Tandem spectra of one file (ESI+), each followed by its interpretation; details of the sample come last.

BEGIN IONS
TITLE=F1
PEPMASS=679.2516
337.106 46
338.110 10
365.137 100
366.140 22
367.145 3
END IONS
Formula candidates: C40H39O10+ 0.13. Elutes at 7.1 min.

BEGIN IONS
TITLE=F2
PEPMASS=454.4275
85.100 7 C6H13+
93.068 5 C7H9+
95.086 6 C7H11+
121.100 6 C9H13+
138.128 68 C9H16N+
139.113 5 C9H15O+
149.057 9
155.018 5
166.123 34 C10H16NO+
184.133 81 C10H18NO2+
185.136 8
268.302 20 C18H38N+
270.316 100 C18H40N+
271.321 13
408.420 34 C27H54NO+ (loss of CH2O2)
409.427 13
436.411 33 C28H54NO2+ (loss of H2O)
437.423 13
END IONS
[M+H]+ of C28H55NO3; a weak lead is 10-(octadecylamino)-10-oxodecanoic acid, CCCCCCCCCCCCCCCCCCNC(=O)CCCCCCCCC(=O)O or something close to it. Likely class: Fatty Acyls. (p = 0.68). Elutes at 9.2 min.
Ranked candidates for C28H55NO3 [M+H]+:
  10-(octadecylamino)-10-oxodecanoic acid, CCCCCCCCCCCCCCCCCCNC(=O)CCCCCCCCC(=O)O, p=68%
  something else, p=32%

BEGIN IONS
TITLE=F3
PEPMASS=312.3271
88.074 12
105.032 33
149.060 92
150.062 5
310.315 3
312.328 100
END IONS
Best ion formula, uncertain: C20H42NO+. A better scan would help confirm this. Elutes at 8.9 min.

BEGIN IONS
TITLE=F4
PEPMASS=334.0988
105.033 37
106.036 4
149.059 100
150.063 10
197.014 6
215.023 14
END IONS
No annotation. Elutes at 7.6 min.

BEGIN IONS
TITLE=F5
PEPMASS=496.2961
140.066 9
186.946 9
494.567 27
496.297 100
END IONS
Best ion formula, uncertain: C28H44NNaO3P+. This ion alone may not settle the call. Elutes at 8.6 min.

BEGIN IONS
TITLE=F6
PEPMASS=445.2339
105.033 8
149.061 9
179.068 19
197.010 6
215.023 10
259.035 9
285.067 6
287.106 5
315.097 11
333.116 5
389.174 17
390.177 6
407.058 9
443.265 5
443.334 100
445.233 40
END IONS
Best ion formula, uncertain: C20H39NaO7P+. Elutes at 7.5 min.

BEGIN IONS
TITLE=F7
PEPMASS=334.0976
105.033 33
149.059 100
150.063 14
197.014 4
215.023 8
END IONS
Unassigned. Elutes at 8.2 min.

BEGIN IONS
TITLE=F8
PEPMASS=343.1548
95.048 5 C6H7O+
105.033 100 C7H5O+
106.036 9
163.076 79 C10H11O2+
164.079 7
197.009 4
215.025 7
341.269 17
END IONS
[M+H]+ of C20H22O5; best candidate, uncertain: Di(propylene glycol) dibenzoate, CC(COCC(C)OC(=O)c1ccccc1)OC(=O)c1ccccc1. (p = 0.59). Elutes at 7.4 min.
Ranked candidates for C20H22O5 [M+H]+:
  Di(propylene glycol) dibenzoate, CC(COCC(C)OC(=O)c1ccccc1)OC(=O)c1ccccc1, p=59%
  2-(2-benzoyloxypropoxy)propyl benzoate, CC(COC(=O)c1ccccc1)OCC(C)OC(=O)c1ccccc1, p=11%
  3-(3-benzoyloxypropoxy)propyl benzoate, O=C(OCCCOCCCOC(=O)c1ccccc1)c1ccccc1, p=10%
  2-(1-benzoyloxypropan-2-yloxy)propyl benzoate, CC(COC(=O)c1ccccc1)OC(C)COC(=O)c1ccccc1, p=9%
  something else, p=11%

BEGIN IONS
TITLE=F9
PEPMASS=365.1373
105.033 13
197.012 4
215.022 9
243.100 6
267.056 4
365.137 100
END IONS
[M+Na]+ of C20H22O5; a weak lead is Di(propylene glycol) dibenzoate, CC(COCC(C)OC(=O)c1ccccc1)OC(=O)c1ccccc1 or something close to it. (p = 0.60). Elutes at 8.1 min.
Ranked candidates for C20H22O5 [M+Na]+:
  Di(propylene glycol) dibenzoate, CC(COCC(C)OC(=O)c1ccccc1)OC(=O)c1ccccc1, p=15%
  [2-(benzoyloxymethyl)-2-(hydroxymethyl)butyl] benzoate, CCC(CO)(COC(=O)c1ccccc1)COC(=O)c1ccccc1, p=9%
  3-(3-benzoyloxypropoxy)propyl benzoate, O=C(OCCCOCCCOC(=O)c1ccccc1)c1ccccc1, p=6%
  1-(1-benzoyloxypropoxy)propyl benzoate, CCC(OC(=O)c1ccccc1)OC(CC)OC(=O)c1ccccc1, p=6%
  2-(2-benzoyloxypropoxy)propyl benzoate, CC(COC(=O)c1ccccc1)OCC(C)OC(=O)c1ccccc1, p=4%
  something else, p=60%

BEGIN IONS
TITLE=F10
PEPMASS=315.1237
105.033 28 C7H5O+
149.060 100 C9H9O2+
150.063 10
END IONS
Likely Diethylene glycol dibenzoate, O=C(OCCOCCOC(=O)c1ccccc1)c1ccccc1 or a close isomer (C18H18O5, [M+H]+). (p = 0.89). Elutes at 8.7 min.
Ranked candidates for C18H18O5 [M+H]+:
  Diethylene glycol dibenzoate, O=C(OCCOCCOC(=O)c1ccccc1)c1ccccc1, p=42%
  something else, p=58%

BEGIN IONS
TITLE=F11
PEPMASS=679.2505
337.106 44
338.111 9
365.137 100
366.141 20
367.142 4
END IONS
Formula candidates: C29H43O18+ 0.09. Elutes at 8.7 min.

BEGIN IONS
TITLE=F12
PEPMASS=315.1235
105.033 35 C7H5O+
149.060 100 C9H9O2+
150.064 11
END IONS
Likely Diethylene glycol dibenzoate, O=C(OCCOCCOC(=O)c1ccccc1)c1ccccc1 or a close isomer (C18H18O5, [M+H]+). (p = 0.89). Elutes at 7.6 min.
Ranked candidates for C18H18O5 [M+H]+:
  Diethylene glycol dibenzoate, O=C(OCCOCCOC(=O)c1ccccc1)c1ccccc1, p=42%
  something else, p=58%

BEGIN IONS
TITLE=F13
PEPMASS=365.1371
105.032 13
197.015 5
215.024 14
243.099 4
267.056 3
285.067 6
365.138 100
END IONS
Best ion formula, uncertain: C20H22NaO5+. A better scan would help confirm this. Elutes at 7.0 min.

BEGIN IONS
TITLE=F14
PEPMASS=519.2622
105.033 3
251.046 9
252.054 3
307.111 23
308.113 5
363.172 25
364.175 6
365.132 3 C16H21N4O4S+
419.235 5
420.243 4
519.263 100 C24H40N4NaO5S+ precursor
END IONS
Best ion formula, uncertain: C24H40N4NaO5S+. This ion alone may not settle the call. (p = 0.73). Elutes at 8.2 min.

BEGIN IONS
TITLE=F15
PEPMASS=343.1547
77.041 3
105.033 100 C7H5O+
106.036 10
163.075 72 C10H11O2+
164.079 12
215.024 5
265.005 4
END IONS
[M+H]+ of C20H22O5; best candidate, uncertain: Di(propylene glycol) dibenzoate, CC(COCC(C)OC(=O)c1ccccc1)OC(=O)c1ccccc1. (p = 0.60). Elutes at 8.4 min.
Ranked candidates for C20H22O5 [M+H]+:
  Di(propylene glycol) dibenzoate, CC(COCC(C)OC(=O)c1ccccc1)OC(=O)c1ccccc1, p=60%
  2-(2-benzoyloxypropoxy)propyl benzoate, CC(COC(=O)c1ccccc1)OCC(C)OC(=O)c1ccccc1, p=11%
  3-(3-benzoyloxypropoxy)propyl benzoate, O=C(OCCCOCCCOC(=O)c1ccccc1)c1ccccc1, p=10%
  2-(1-benzoyloxypropan-2-yloxy)propyl benzoate, CC(COC(=O)c1ccccc1)OC(C)COC(=O)c1ccccc1, p=9%
  something else, p=10%

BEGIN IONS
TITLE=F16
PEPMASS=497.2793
105.033 3 C7H5O+
309.125 3
310.124 2
337.105 2
364.175 3
441.215 20 C24H35NaO4P+ (loss of C4H8)
442.215 5
494.563 3
497.280 100 C28H43NaO4P+ precursor
END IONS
[M+Na]+ of C28H43O4P; best candidate, uncertain: bis(2,4-ditert-butylphenyl) hydrogen phosphate, CC(C)(C)c1ccc(OP(=O)(O)Oc2ccc(C(C)(C)C)cc2C(C)(C)C)c(C(C)(C)C)c1. This ion alone may not settle the call. (p = 0.54). Elutes at 8.2 min.

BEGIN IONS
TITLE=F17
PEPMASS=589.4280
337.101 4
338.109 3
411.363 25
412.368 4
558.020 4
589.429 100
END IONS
Best ion formula, uncertain: C30H62NaO9+. This ion alone may not settle the call. (p = 0.66). Elutes at 8.0 min.

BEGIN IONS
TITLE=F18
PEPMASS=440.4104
85.062 9
105.033 12 C7H5O+
149.059 15
184.174 9
215.024 37
267.053 10
283.265 71 C18H35O2+
284.271 12
300.290 21 C18H38NO2+
319.194 9
337.206 38
340.321 100 C21H42NO2+
341.295 10
341.325 20
389.090 9
399.074 14
417.090 9
440.408 58 C27H54NO3+ precursor
END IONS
C27H54NO3+; most likely C27H53NO3 as [M+H]+. No structure assigned. Likely class: Fatty Acyls. A better scan would help confirm this. (p = 0.90). Elutes at 7.7 min.
Ranked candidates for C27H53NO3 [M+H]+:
  CCCCCCCCCCCCCCCC(=O)OCCN1C(C)(C)CC(O)CC1(C)C (in silico), p=19%
  something else, p=81%

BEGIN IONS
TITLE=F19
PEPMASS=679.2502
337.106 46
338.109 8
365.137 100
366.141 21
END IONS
Formula candidates: C29H43O18+ 0.10. Elutes at 8.2 min.

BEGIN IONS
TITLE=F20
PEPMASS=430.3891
105.033 7 C7H5O+
149.058 8
157.001 4
164.985 5
197.013 5
215.028 4
311.296 100 C20H39O2+
312.299 17
313.300 3
331.213 4
407.053 6
409.060 4
430.389 13 C25H52NO4+ precursor
END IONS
[M]+ of C25H52NO4; a weak lead is bis(2-hydroxyethyl)-methyl-(2-octadecanoyloxyethyl)azanium, CCCCCCCCCCCCCCCCCC(=O)OCC[N+](C)(CCO)CCO or something close to it. (p = 0.59). Elutes at 8.0 min.
Ranked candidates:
  bis(2-hydroxyethyl)-methyl-(2-octadecanoyloxyethyl)azanium, CCCCCCCCCCCCCCCCCC(=O)OCC[N+](C)(CCO)CCO as [M]+, p=59%
  2-(2-prop-2-enoxyethoxy)ethyl octadecanoate, C=CCOCCOCCOC(=O)CCCCCCCCCCCCCCCCC as [M+NH4]+, p=4%
  2-[2-[2-(methylamino)ethoxy]ethoxy]ethyl octadecanoate, CCCCCCCCCCCCCCCCCC(=O)OCCOCCOCCNC as [M+H]+, p=3%
  something else, p=34%

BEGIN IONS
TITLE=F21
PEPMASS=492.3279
251.048 31
307.109 66 C16H20O4P+
308.114 14
337.102 7
363.174 100 C20H28O4P+
364.181 27
419.232 21 C24H36O4P+ (loss of C4H11N)
441.218 5
END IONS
[M+NH4]+ of C28H43O4P; best candidate, uncertain: bis(2,4-ditert-butylphenyl) hydrogen phosphate, CC(C)(C)c1ccc(OP(=O)(O)Oc2ccc(C(C)(C)C)cc2C(C)(C)C)c(C(C)(C)C)c1. (p = 0.63). Elutes at 8.2 min.
Ranked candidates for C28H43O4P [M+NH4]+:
  bis(2,4-ditert-butylphenyl) hydrogen phosphate, CC(C)(C)c1ccc(OP(=O)(O)Oc2ccc(C(C)(C)C)cc2C(C)(C)C)c(C(C)(C)C)c1, p=63%
  bis(2,6-ditert-butylphenyl) hydrogen phosphate, CC(C)(C)c1cccc(C(C)(C)C)c1OP(=O)(O)Oc1c(C(C)(C)C)cccc1C(C)(C)C, p=4%
  bis(3,5-ditert-butylphenyl) hydrogen phosphate, CC(C)(C)c1cc(OP(=O)(O)Oc2cc(C(C)(C)C)cc(C(C)(C)C)c2)cc(C(C)(C)C)c1, p=3%
  something else, p=30%

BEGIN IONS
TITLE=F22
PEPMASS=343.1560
105.033 100 C7H5O+
106.037 8
149.061 4 C9H9O2+
163.076 100 C10H11O2+
164.080 12
341.269 3
END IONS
[M+H]+ of C20H22O5; best candidate, uncertain: Di(propylene glycol) dibenzoate, CC(COCC(C)OC(=O)c1ccccc1)OC(=O)c1ccccc1. Likely class: Benzene and substituted derivatives. (p = 0.61). Elutes at 8.9 min.
Ranked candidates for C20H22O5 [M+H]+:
  Di(propylene glycol) dibenzoate, CC(COCC(C)OC(=O)c1ccccc1)OC(=O)c1ccccc1, p=61%
  2-(2-benzoyloxypropoxy)propyl benzoate, CC(COC(=O)c1ccccc1)OCC(C)OC(=O)c1ccccc1, p=11%
  3-(3-benzoyloxypropoxy)propyl benzoate, O=C(OCCCOCCCOC(=O)c1ccccc1)c1ccccc1, p=10%
  2-(1-benzoyloxypropan-2-yloxy)propyl benzoate, CC(COC(=O)c1ccccc1)OC(C)COC(=O)c1ccccc1, p=9%
  something else, p=9%

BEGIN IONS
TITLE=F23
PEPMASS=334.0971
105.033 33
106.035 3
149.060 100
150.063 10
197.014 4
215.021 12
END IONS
No annotation. Elutes at 7.1 min.

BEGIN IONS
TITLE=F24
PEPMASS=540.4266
102.090 10 C5H12NO+
123.117 18 C9H15+
283.264 22 C18H35O2+
284.270 4
340.323 100 C21H42NO2+
341.327 23
366.338 5 C23H44NO2+
540.428 19 C31H58NO6+ precursor
END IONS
C31H58NO6+; most likely C31H57NO6 as [M+H]+. No structure assigned. Likely class: Fatty Acyls. (p = 0.81). Elutes at 7.8 min.
Ranked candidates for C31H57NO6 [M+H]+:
  CCCCCCCCCCCCCCCC(=O)OCCN1C(C)(C)CC(OC(=O)CCC(=O)O)CC1(C)C (in silico), p=23%
  something else, p=77%

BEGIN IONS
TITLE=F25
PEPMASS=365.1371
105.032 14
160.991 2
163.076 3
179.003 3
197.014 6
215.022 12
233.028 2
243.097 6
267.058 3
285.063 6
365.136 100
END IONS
[M+Na]+ of C20H22O5; best candidate, uncertain: Di(propylene glycol) dibenzoate, CC(COCC(C)OC(=O)c1ccccc1)OC(=O)c1ccccc1. Elutes at 7.6 min.

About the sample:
Mass spectrometer: maXis
Method: C18 RP-UPLC maXis Impact positive mode
Run type: blank
Keywords: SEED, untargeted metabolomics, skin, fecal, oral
